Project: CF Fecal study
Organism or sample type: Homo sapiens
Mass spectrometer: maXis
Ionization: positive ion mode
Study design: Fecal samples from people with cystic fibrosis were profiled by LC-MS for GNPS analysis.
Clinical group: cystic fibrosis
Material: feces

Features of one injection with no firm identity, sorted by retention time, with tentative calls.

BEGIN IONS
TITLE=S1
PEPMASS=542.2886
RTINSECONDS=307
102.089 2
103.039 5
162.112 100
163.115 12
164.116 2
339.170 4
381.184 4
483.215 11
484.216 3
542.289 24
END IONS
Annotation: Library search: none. No confident formula. Precursor loses C3H9N to 483.215. By mass alone: 162.112 C7H16NO3+.

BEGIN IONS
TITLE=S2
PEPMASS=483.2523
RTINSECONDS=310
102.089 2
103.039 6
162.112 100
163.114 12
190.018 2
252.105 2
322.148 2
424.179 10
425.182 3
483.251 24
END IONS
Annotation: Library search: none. No confident formula. By mass alone: 162.112 C7H16NO3+, 103.039 C4H7O3+.

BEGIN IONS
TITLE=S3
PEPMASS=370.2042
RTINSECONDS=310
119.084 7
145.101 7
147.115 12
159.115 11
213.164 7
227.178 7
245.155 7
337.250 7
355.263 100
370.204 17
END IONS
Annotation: The ion is C19H32NO4S+. A better scan would help confirm this. Much of the strong signal is not assigned to this ion.

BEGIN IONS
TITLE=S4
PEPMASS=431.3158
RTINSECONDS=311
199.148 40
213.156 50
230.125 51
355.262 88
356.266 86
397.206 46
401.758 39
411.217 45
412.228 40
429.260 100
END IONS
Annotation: Tentative composition C27H43O4+.

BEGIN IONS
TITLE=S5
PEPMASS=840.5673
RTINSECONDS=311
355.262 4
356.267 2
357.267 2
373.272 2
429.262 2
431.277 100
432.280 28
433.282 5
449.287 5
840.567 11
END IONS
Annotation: Tentative composition C48H80NaO10+. The selected precursor is its M+1 isotope peak. Estimated probability 0.65.

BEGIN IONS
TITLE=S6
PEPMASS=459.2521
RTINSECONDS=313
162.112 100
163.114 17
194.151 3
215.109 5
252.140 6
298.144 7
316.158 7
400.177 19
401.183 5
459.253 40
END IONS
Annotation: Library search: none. Candidate ion formulas, none certain: C22H39N2O6S+ 0.20. Precursor loses C3H9N to 400.177. By mass alone: 162.112 C7H16NO3+.

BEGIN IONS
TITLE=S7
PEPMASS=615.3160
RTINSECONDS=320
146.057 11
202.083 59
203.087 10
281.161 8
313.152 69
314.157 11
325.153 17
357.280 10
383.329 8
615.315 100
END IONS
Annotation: Likely Urobilinogen, CCC1=C(C)C(Cc2[nH]c(Cc3[nH]c(CC4NC(=O)C(C)=C4CC)c(C)c3CCC(=O)O)c(CCC(=O)O)c2C)NC1=O (C33H44N4O6, [M+Na]+). Estimated probability 0.70.
Structure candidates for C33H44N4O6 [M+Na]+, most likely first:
  Urobilinogen, CCC1=C(C)C(Cc2[nH]c(Cc3[nH]c(CC4NC(=O)C(C)=C4CC)c(C)c3CCC(=O)O)c(CCC(=O)O)c2C)NC1=O, p=0.70
  CCC1=C(C)C(Cc2[nH]c(Cc3[nH]c(CC4NC(=O)C(CC)=C4C)c(C)c3CCC(=O)O)c(CCC(=O)O)c2C)NC1=O, p=0.08
  none of these, p=0.22
Peak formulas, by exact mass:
  146.057 = C7H9NNaO+
  202.083 = C10H13NNaO2+
  357.280 = C24H37O2+
  615.315 = C33H44N4NaO6+ precursor

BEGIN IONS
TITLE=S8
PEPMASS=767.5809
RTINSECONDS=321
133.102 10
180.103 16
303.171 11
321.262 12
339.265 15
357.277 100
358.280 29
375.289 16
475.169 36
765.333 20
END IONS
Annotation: Tentatively CC(CCC(=O)OC1CCC2(C)C(CCC3C2CC(O)C2(C)C(C(C)CCC(=O)O)CCC32)C1)C1CCC2C3CCC4CC(O)CCC4(C)C3CC(O)C12C or a related isomer (C48H78O7, [M+H]+).

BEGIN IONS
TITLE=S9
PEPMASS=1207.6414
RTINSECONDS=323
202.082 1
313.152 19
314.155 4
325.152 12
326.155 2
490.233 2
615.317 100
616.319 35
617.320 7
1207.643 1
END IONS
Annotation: The ion is C66H88N8NaO12+. Much of the strong signal is not assigned to this ion.

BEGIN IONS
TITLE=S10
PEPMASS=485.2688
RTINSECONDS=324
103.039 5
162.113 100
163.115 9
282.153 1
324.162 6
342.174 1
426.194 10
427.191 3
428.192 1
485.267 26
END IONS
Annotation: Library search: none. No confident formula. Precursor loses C3H9N to 426.194. By mass alone: 162.113 C7H16NO3+.

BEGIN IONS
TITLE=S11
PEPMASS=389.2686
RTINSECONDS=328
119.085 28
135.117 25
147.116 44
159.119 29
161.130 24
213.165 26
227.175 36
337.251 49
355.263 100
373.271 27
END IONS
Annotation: The ion is C24H37O4+.

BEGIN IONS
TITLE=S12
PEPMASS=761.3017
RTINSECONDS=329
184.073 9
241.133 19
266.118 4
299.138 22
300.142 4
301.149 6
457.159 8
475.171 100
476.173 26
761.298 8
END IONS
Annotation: Tentatively C=CC1=C(C)C(=Cc2[nH]c(Cc3[nH]c(C=C4NC(=O)C(C)=C4C=C)c(C)c3CCC(=O)O)c(CCC(=O)OC3C(O)OC(C(=O)O)C(O)C3O)c2C)NC1=O or a related isomer (C39H44N4O12, [M+H]+). Estimated probability 0.52.
Structure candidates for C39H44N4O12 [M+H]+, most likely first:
  Bilirubin glucuronide, C=CC1=C(C)C(=Cc2[nH]c(Cc3[nH]c(C=C4NC(=O)C(C)=C4C=C)c(C)c3CCC(=O)O)c(CCC(=O)OC3OC(C(=O)O)C(O)C(O)C3O)c2C)NC1=O, p=0.22
  mono(glucosyluronic acid)bilirubin, C=CC1=C(C)C(=Cc2[nH]c(Cc3[nH]c(C=C4NC(=O)C(C)=C4C=C)c(C)c3CCC(=O)OC3OC(C(=O)O)C(O)C(O)C3O)c(CCC(=O)O)c2C)NC1=O, p=0.13
  C=CC1=C(C)C(=Cc2[nH]c(Cc3[nH]c(C=C4NC(=O)C(C)=C4C=C)c(C)c3CCC(=O)O)c(CCC(=O)OC3C(O)OC(C(=O)O)C(O)C3O)c2C)NC1=O, p=0.12
  C=CC1=C(C)C(=Cc2[nH]c(Cc3[nH]c(C=C4NC(=O)C(C)=C4C=C)c(C)c3CCC(=O)OC3C(O)C(O)OC(C(=O)O)C3O)c(CCC(=O)O)c2C)NC1=O, p=0.04
  C=CC1=C(C)C(=Cc2[nH]c(Cc3[nH]c(C=C4NC(=O)C(C)=C4C=C)c(C)c3CCC(=O)O)c(CCC(=O)OC3C(O)C(O)OC(C(=O)O)C3O)c2C)NC1=O, p=0.03
  none of these, p=0.46
Peak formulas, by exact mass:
  241.133 = C15H17N2O+
  266.118 = C17H16NO2+
  299.138 = C17H19N2O3+
  457.159 = C23H25N2O8+
  475.171 = C23H27N2O9+
  761.298 = C39H45N4O12+ precursor

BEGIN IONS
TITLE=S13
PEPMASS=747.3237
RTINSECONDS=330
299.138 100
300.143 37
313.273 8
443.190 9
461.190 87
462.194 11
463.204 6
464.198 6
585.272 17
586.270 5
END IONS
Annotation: Tentatively C=CC1=C(C)C(=Cc2[nH]c(Cc3[nH]c(C=C4NC(=O)C(C)=C4C=C)c(C)c3CCC(=O)OCC3OC(O)C(O)C(O)C3O)c(CCC(=O)O)c2C)NC1=O or a related isomer (C39H46N4O11, [M+H]+). Estimated probability 0.52.
Structure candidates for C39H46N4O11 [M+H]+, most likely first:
  C=CC1=C(C)C(=Cc2[nH]c(Cc3[nH]c(C=C4NC(=O)C(C)=C4C=C)c(C)c3CCC(=O)OCC3OC(O)C(O)C(O)C3O)c(CCC(=O)O)c2C)NC1=O, p=0.08
  C=CC1=C(C)C(=Cc2[nH]c(Cc3[nH]c(C=C4NC(=O)C(C)=C4C=C)c(C)c3CCC(=O)O)c(CCC(=O)OC3OC(CO)C(O)C(O)C3O)c2C)NC1=O, p=0.08
  C=CC1=C(C)C(=Cc2[nH]c(Cc3[nH]c(C=C4NC(=O)C(C)=C4C=C)c(C)c3CCC(=O)O)c(CCC(=O)OC3C(O)OC(CO)C(O)C3O)c2C)NC1=O (in silico), p=0.03
  none of these, p=0.81
Peak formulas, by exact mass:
  299.138 = C17H19N2O3+
  313.273 = C19H37O3+
  461.190 = C23H29N2O8+
  464.198 = C29H26N3O3+
  586.270 = C37H36N3O4+

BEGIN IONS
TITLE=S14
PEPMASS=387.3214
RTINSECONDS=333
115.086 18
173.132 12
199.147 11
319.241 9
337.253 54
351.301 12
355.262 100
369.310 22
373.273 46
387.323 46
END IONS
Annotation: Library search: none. No confident formula. Precursor loses H2O to 369.310, 2 H2O to 351.301. By mass alone: 173.132 C13H17+, 115.086 C5H11N2O+.

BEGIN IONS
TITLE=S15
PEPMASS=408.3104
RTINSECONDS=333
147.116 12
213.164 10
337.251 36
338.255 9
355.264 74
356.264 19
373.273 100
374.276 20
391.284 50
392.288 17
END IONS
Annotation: [M+NH4]+ of C24H38O4; probably 3a,7k-chenodeoxy-cholic-acid, CC(CCC(=O)O)C1CCC2C3C(=O)CC4CC(O)CCC4(C)C3CCC12C or a near isomer. Estimated probability 0.82.
Structure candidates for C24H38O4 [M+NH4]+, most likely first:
  3a,7k-chenodeoxy-cholic-acid, CC(CCC(=O)O)C1CCC2C3C(=O)CC4CC(O)CCC4(C)C3CCC12C, p=0.46
  CC(CCC(=O)O)C1CCC2C3CC(=O)C4CC(O)CCC4(C)C3CCC12C, p=0.16
  3beta-Hydroxy-11-oxo-5beta-cholan-24-oic Acid, CC(CCC(=O)O)C1CCC2C3CCC4CC(O)CCC4(C)C3C(=O)CC12C, p=0.15
  12alpha-hydroxy-3-oxo-5beta-cholan-24-oate, CC(CCC(=O)O)C1CCC2C3CCC4CC(=O)CCC4(C)C3CC(O)C12C, p=0.08
  none of these, p=0.15
Peak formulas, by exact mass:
  147.116 = C11H15+
  213.164 = C16H21+
  337.251 = C24H33O+ loss of H9NO3
  355.264 = C24H35O2+ loss of 2 H2O + NH3
  373.273 = C24H37O3+ loss of H2O + NH3
  391.284 = C24H39O4+ loss of NH3

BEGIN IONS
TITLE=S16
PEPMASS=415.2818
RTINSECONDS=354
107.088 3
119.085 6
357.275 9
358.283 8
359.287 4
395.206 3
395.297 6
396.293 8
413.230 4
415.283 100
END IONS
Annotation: Tentatively ChenoDeoxyCholic acid, CC(CCC(=O)O)C1CCC2C3C(O)CC4CC(O)CCC4(C)C3CCC12C or a related isomer (C24H40O4, [M+Na]+).

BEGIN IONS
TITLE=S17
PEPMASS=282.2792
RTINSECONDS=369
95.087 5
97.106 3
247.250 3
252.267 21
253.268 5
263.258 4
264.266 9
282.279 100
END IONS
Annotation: The ion is C18H36NO+. A better scan would help confirm this.

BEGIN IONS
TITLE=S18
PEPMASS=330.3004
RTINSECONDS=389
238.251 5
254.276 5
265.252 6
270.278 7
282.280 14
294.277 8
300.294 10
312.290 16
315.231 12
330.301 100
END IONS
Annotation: Tentative composition C19H40NO3+. A better scan would help confirm this. Estimated probability 0.72.
Peak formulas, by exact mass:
  238.251 = C16H32N+ loss of C3H8O3
  265.252 = C18H33O+ loss of CH7NO2
  270.278 = C17H36NO+ loss of C2H4O2
  282.280 = C18H36NO+ loss of CH4O2
  294.277 = C19H36NO+ loss of 2 H2O
  312.290 = C19H38NO2+ loss of H2O
  330.301 = C19H40NO3+ precursor

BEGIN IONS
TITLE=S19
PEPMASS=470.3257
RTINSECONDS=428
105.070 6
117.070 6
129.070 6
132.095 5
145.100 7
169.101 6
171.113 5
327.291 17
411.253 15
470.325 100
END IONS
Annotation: Tentative composition C29H44NO4+. A better scan would help confirm this. Estimated probability 0.70.
Peak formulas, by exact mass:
  105.070 = C8H9+
  117.070 = C9H9+
  129.070 = C10H9+
  169.101 = C13H13+
  327.291 = C23H37N+•
  411.253 = C26H35O4+ loss of C3H9N
  470.325 = C29H44NO4+ precursor

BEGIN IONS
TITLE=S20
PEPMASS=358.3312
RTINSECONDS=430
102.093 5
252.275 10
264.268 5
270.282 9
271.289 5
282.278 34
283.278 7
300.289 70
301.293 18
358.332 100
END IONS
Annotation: The ion is C21H44NO3+. A better scan would help confirm this. Estimated probability 0.92.
Peak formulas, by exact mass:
  264.268 = C18H34N+ loss of C3H10O3
  282.278 = C18H36NO+ loss of C3H8O2
  300.289 = C18H38NO2+ loss of C3H6O
  358.332 = C21H44NO3+ precursor

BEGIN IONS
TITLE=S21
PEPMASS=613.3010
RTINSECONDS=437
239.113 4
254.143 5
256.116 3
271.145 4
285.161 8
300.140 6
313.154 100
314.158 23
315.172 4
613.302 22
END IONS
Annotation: Tentatively C=CC1=C(C)C(=Cc2[nH]c(Cc3[nH]c(C=C4NC(=O)C(C=C)=C4C)c(C)c3CCC(=O)OC)c(CCC(=O)OC)c2C)NC1=O or a related isomer (C35H40N4O6, [M+H]+). Estimated probability 0.51.
Structure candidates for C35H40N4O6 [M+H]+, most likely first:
  C=CC1=C(C)C(=Cc2[nH]c(Cc3[nH]c(C=C4NC(=O)C(C)=C4C=C)c(C)c3CCC(=O)OC)c(CCC(=O)OC)c2C)NC1=O, p=0.30
  C=CC1=C(C)C(=O)NC1=Cc1[nH]c(Cc2[nH]c(C=C3NC(=O)C(C)=C3C=C)c(C)c2CCC(=O)OC)c(CCC(=O)OC)c1C, p=0.17
  C=CC1=C(C)C(=Cc2[nH]c(Cc3[nH]c(C=C4NC(=O)C(C=C)=C4C)c(C)c3C(C)CC(=O)O)c(C(C)CC(=O)O)c2C)NC1=O, p=0.08
  C=CC1=C(C)C(=Cc2[nH]c(Cc3[nH]c(C=C4NC(=O)C(C=C)=C4C)c(C)c3CCC(=O)OC)c(CCC(=O)OC)c2C)NC1=O, p=0.07
  C=CC1=C(C)C(=O)NC1=Cc1[nH]c(Cc2[nH]c(C=C3NC(=O)C(C)=C3C=C)c(C)c2CC(C)C(=O)O)c(CC(C)C(=O)O)c1C, p=0.04
  none of these, p=0.34
Peak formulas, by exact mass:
  239.113 = C10H15N4O3+
  271.145 = C16H19N2O2+
  313.154 = C18H21N2O3+
  613.302 = C35H41N4O6+ precursor

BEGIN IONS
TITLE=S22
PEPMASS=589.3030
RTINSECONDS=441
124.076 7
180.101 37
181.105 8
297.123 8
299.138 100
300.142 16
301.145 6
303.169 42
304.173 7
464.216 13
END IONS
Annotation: Tentatively C=CC1=C(C)C(Cc2[nH]c(Cc3[nH]c(C=C4NC(=O)C(C)=C4CC)c(C)c3CCC(=O)O)c(CCC(=O)O)c2C)NC1=O or a related isomer (C33H40N4O6, [M+H]+). Class: Tetrapyrroles and derivatives. Estimated probability 0.51.
Peak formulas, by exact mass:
  124.076 = C7H10NO+
  180.101 = C10H14NO2+
  297.123 = C17H17N2O3+
  299.138 = C17H19N2O3+
  303.169 = C17H23N2O3+
  464.216 = C26H30N3O5+

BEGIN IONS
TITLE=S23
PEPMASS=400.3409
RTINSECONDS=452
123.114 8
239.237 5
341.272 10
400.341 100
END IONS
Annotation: The ion is C23H46NO4+.

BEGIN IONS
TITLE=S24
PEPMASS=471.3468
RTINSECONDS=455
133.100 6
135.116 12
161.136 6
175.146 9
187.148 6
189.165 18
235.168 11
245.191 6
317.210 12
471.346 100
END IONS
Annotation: The ion is C30H47O4+.

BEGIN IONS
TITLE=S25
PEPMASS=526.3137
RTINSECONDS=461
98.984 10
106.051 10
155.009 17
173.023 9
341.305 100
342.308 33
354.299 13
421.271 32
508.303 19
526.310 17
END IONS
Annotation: Likely the lipid LPS 18:0 (C24H48NO9P, [M+H]+). Estimated probability 0.75.
Peak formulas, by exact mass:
  98.984 = H4O4P+
  155.009 = C3H8O5P+
  341.305 = C21H41O3+
  354.299 = C21H40NO3+
  421.271 = C21H42O6P+
  508.303 = C24H47NO8P+ loss of H2O
  526.310 = C24H49NO9P+ precursor

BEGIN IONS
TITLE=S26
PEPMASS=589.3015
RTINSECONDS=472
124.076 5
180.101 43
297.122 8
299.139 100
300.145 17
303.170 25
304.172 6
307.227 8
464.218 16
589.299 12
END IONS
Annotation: Tentatively C=CC1=C(C)C(Cc2[nH]c(Cc3[nH]c(C=C4NC(=O)C(C)=C4CC)c(C)c3CCC(=O)O)c(CCC(=O)O)c2C)NC1=O or a related isomer (C33H40N4O6, [M+H]+). Class: Tetrapyrroles and derivatives. Estimated probability 0.51.
Peak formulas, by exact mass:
  124.076 = C7H10NO+
  180.101 = C10H14NO2+
  297.122 = C17H17N2O3+
  299.139 = C17H19N2O3+
  303.170 = C17H23N2O3+
  307.227 = C19H31O3+
  464.218 = C26H30N3O5+
  589.299 = C33H41N4O6+ precursor

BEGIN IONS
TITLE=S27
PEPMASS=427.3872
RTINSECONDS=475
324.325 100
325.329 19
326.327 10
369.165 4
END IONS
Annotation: Tentatively carboxymethyl-dimethyl-[3-(octadecanoylamino)propyl]azanium, CCCCCCCCCCCCCCCCCC(=O)NCCC[N+](C)(C)CC(=O)[O-] or a related isomer (C25H50N2O3, [M+H]+). Estimated probability 0.69.
Structure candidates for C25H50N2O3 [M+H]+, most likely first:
  carboxymethyl-dimethyl-[3-(octadecanoylamino)propyl]azanium, CCCCCCCCCCCCCCCCCC(=O)NCCC[N+](C)(C)CC(=O)[O-], p=0.69
  CC(C)CCCCCCCCCCCCCCC(=O)NCCC[N+](C)(C)CC(=O)[O-], p=0.06
  none of these, p=0.25
Peak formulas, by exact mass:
  324.325 = C21H42NO+

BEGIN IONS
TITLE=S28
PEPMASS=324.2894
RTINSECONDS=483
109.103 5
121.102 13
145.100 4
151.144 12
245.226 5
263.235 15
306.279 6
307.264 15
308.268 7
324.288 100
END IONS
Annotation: A weak lead: NAE 18:2, C20H37NO2, [M+H]+. Estimated probability 0.56.
Peak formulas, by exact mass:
  145.100 = C11H13+
  245.226 = C18H29+ loss of C2H9NO2
  263.235 = C18H31O+ loss of C2H7NO
  306.279 = C20H36NO+ loss of H2O
  307.264 = C20H35O2+ loss of NH3
  324.288 = C20H38NO2+ precursor

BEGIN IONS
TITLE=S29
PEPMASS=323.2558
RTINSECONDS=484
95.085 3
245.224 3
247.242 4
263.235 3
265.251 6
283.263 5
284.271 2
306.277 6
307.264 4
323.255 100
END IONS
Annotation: Tentative composition C20H35O3+. A better scan would help confirm this.

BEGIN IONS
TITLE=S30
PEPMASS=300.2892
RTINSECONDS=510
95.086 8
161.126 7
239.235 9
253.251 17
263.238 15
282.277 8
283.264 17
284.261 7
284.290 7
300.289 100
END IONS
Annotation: The ion is C18H38NO2+.
